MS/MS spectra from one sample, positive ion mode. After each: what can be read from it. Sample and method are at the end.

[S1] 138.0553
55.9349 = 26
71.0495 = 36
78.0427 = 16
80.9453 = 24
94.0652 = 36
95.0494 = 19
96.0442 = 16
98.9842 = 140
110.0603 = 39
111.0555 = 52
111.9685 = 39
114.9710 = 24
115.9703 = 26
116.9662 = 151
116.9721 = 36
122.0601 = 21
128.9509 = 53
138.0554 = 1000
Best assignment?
Best ion formula, uncertain: C7H8NO2+. Elutes at 0.7 min.

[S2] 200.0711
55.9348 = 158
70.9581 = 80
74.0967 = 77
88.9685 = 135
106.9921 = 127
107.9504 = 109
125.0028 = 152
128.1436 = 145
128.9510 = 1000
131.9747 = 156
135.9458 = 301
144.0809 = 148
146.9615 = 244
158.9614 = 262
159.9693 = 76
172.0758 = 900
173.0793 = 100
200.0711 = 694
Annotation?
Best ion formula, uncertain: C12H10NO2+. The call may need more than this one scan. Some main peaks are unassigned, so the spectrum may be mixed. Elutes at 3.8 min.

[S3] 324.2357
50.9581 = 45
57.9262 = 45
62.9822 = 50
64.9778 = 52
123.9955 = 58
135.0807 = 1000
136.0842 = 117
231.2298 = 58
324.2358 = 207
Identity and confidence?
By mass alone: 135.0807 C9H11O+. Formula candidates: C19H34NOS+, score 0.10. Elutes at 5.3 min.

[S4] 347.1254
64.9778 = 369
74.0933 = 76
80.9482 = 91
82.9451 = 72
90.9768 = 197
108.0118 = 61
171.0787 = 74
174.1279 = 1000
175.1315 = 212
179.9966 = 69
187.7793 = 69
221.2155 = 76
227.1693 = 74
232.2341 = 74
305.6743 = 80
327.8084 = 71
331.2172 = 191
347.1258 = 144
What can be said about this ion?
The ion is C20H20NaO4+. This ion alone may not settle the call. Some main peaks are unassigned, so the spectrum may be mixed. Elutes at 6.4 min.

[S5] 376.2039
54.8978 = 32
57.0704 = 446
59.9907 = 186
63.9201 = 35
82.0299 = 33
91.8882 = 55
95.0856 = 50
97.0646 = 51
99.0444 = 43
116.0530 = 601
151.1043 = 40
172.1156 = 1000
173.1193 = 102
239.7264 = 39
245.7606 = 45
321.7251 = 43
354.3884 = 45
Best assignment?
By mass alone: 95.0856 C7H11+, 57.0704 C4H9+. Elutes at 7.8 min.

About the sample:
Instrument: Q Exactive
Study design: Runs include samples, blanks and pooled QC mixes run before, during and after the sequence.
Project: Laboratory UC Berkeley Metabolomics
Tags: metabolomics, LC/MS
